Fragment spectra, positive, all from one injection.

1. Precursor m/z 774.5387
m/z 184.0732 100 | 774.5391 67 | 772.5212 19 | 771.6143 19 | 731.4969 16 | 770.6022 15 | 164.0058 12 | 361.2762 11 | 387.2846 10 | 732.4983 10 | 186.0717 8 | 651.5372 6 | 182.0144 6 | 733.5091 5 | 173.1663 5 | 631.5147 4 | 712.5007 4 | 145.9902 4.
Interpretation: Tentative composition C45H77NO7P+. Estimated probability 0.58. Retention 12.3 min.
Peak formulas, by exact mass: 774.5391 = precursor; 733.5091 = C43H74O7P+ loss of C2H3N; 731.4969 = C43H72O7P+ loss of C2H5N; 712.5007 = C43H71NO5P+ loss of C2H6O2; 631.5147 = C40H72O3P+ loss of C5H5NO4; 387.2846 = C25H39O3+; 361.2762 = C26H35N+•

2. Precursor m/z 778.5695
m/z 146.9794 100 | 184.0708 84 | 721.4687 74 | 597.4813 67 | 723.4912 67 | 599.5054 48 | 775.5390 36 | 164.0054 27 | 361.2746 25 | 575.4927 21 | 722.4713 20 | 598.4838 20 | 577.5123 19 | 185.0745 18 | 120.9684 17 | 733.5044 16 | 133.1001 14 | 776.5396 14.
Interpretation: Tentative composition C45H81NO7P+. A better scan would help confirm this. Retention 12.5 min.

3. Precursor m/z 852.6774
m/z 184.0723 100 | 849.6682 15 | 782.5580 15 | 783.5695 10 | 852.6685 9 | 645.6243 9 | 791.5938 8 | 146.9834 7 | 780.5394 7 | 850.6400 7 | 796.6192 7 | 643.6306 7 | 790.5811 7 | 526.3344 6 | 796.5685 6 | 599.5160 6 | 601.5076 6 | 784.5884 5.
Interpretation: Likely formula C50H94NO7P ([M+H]+, ion C50H95NO7P+). A better scan would help confirm this. Estimated probability 0.75. Retention 12.5 min.
Peak formulas, by exact mass: 852.6685 = precursor; 796.6192 = C46H87NO7P+ loss of C4H8; 146.9834 = C4H4O4P+

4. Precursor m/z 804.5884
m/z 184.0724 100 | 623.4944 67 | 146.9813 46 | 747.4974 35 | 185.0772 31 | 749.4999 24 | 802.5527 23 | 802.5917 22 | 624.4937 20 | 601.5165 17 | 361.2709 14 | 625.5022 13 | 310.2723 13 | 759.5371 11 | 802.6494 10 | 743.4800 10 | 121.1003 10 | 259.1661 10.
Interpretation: Tentative composition C47H83NO7P+. Retention 12.4 min.
Peak formulas, by exact mass: 601.5165 = C39H69O4+; 361.2709 = C23H37O3+; 310.2723 = C19H36NO2+; 259.1661 = C17H23O2+; 121.1003 = C9H13+

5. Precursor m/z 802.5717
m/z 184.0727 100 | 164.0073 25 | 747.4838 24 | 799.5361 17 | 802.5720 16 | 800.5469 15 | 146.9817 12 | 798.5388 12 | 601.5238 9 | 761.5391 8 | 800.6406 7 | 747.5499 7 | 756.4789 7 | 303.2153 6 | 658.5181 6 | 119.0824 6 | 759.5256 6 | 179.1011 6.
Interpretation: Tentative composition C47H81NO7P+. A better scan would help confirm this. Retention 12.5 min.

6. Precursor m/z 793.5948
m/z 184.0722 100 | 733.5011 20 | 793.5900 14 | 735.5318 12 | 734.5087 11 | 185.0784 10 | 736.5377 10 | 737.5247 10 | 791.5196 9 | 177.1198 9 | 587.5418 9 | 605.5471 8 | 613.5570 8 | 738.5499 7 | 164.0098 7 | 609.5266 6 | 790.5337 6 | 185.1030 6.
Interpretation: A weak lead: PC O-38:6, C46H82NO7P, [M+H]+. What was isolated is the M+1 isotope of that ion. Estimated probability 0.59. Retention 12.3 min.

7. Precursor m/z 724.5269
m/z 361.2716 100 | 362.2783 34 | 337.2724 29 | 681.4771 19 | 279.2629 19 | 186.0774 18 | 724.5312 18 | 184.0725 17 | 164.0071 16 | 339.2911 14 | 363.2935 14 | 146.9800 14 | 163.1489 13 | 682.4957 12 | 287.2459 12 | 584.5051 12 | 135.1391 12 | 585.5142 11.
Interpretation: Likely formula C41H74NO7P ([M+H]+, ion C41H75NO7P+). Likely class: Glycerophospholipids. Estimated probability 0.75. Retention 12.2 min.
Peak formulas, by exact mass: 724.5312 = precursor; 681.4771 = C39H70O7P+ loss of C2H5N; 362.2783 = C19H41NO3P+; 361.2716 = C23H37O3+; 339.2911 = C24H37N+•; 337.2724 = C21H37O3+

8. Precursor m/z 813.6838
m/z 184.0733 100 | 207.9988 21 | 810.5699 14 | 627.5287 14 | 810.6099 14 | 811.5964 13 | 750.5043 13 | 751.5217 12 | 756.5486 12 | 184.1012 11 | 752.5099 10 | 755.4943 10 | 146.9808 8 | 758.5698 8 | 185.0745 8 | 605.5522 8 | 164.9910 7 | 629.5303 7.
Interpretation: Likely formula C47H93N2O6P ([M+H]+, ion C47H94N2O6P+). Likely class: Sphingolipids. Estimated probability 0.75. Retention 12.3 min.
Peak formulas, by exact mass: 629.5303 = C36H74N2O4P+ loss of C11H20O2; 207.9988 = C5H7NO6P+

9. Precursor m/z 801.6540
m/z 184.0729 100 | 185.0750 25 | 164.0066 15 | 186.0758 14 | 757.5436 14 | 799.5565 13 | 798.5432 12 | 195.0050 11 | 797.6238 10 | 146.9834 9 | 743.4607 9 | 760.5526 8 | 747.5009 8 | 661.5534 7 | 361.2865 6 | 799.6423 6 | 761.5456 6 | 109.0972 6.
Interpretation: Probably PC O-38:2, C46H90NO7P, as [M+H]+. What was isolated is the M+1 isotope of that ion. Estimated probability 0.73. Retention 12.1 min.

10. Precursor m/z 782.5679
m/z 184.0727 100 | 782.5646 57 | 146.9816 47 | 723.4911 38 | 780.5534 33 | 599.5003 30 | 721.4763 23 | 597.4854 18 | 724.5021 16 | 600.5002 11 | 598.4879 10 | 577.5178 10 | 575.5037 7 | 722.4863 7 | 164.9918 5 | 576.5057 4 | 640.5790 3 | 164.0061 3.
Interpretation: Tentative composition C42H82NNaO8P+. Likely class: Glycerophospholipids. Estimated probability 0.86. Retention 12.2 min.
Peak formulas, by exact mass: 782.5646 = precursor; 723.4911 = C39H73NaO8P+ loss of C3H9N; 576.5057 = C33H71NO4P+; 164.9918 = C2H7NaO5P+; 146.9816 = C2H5NaO4P+

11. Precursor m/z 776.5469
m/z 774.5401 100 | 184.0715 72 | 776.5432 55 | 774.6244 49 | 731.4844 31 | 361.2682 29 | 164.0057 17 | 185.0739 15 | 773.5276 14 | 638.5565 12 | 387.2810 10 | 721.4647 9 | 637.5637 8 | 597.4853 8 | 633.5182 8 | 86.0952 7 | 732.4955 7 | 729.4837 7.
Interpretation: Neutral losses: C2H7N to 731.4844. Fragments with one fitting formula: 86.0952 C5H12N+. Retention 12.3 min.

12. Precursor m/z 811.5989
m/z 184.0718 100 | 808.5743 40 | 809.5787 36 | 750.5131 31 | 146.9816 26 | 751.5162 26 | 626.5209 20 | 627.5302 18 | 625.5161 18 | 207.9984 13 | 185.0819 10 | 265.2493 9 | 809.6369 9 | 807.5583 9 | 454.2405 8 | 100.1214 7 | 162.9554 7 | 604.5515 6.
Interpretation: A weak lead: PC 38:4, C46H84NO8P, [M+H]+. What was isolated is the M+1 isotope of that ion. Estimated probability 0.70. Retention 12.0 min.

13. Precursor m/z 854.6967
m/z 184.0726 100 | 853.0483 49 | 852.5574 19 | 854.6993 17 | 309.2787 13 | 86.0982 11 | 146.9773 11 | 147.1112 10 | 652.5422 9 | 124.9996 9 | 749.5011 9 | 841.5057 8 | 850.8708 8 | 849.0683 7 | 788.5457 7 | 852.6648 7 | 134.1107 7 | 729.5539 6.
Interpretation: Likely formula C50H96NO7P ([M+H]+, ion C50H97NO7P+). Likely class: Glycerophospholipids. Estimated probability 0.75. Retention 12.2 min.
Peak formulas, by exact mass: 854.6993 = precursor; 309.2787 = C20H37O2+; 124.9996 = C2H6O4P+

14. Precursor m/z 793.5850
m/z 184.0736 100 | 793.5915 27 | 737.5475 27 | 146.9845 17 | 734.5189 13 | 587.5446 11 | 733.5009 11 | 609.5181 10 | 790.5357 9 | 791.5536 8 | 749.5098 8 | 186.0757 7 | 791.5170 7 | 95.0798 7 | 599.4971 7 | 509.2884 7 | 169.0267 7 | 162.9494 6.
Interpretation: A weak lead: SM 40:6;O3, C45H81N2O7P, [M+H]+. Estimated probability 0.58. Retention 12.5 min.
Peak formulas, by exact mass: 737.5475 = C43H78O7P+ loss of C2H4N2; 734.5189 = C43H75O7P+•; 733.5009 = C42H72NO7P+•

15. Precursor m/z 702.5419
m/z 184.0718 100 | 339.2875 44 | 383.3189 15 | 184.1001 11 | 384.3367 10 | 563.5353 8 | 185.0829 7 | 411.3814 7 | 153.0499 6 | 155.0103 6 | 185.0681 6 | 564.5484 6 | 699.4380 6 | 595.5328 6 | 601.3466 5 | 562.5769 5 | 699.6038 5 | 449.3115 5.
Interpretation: Tentative composition C39H77NO7P+. Likely class: Glycerophospholipids. Estimated probability 0.81. Retention 12.2 min.
Peak formulas, by exact mass: 563.5353 = C37H71O3+ loss of C2H6NO4P; 411.3814 = C26H51O3+; 339.2875 = C21H39O3+; 155.0103 = C3H8O5P+

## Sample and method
Sample origin: Homo sapiens
MS platform: maXis
Extract: ethyl acetate and methanol
Method: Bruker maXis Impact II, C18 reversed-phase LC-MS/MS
Material: sputum
Clinical group: cystic fibrosis
Data set: Longitudinal CF Sputum Samples
Tags: Cystic Fibrosis
MassIVE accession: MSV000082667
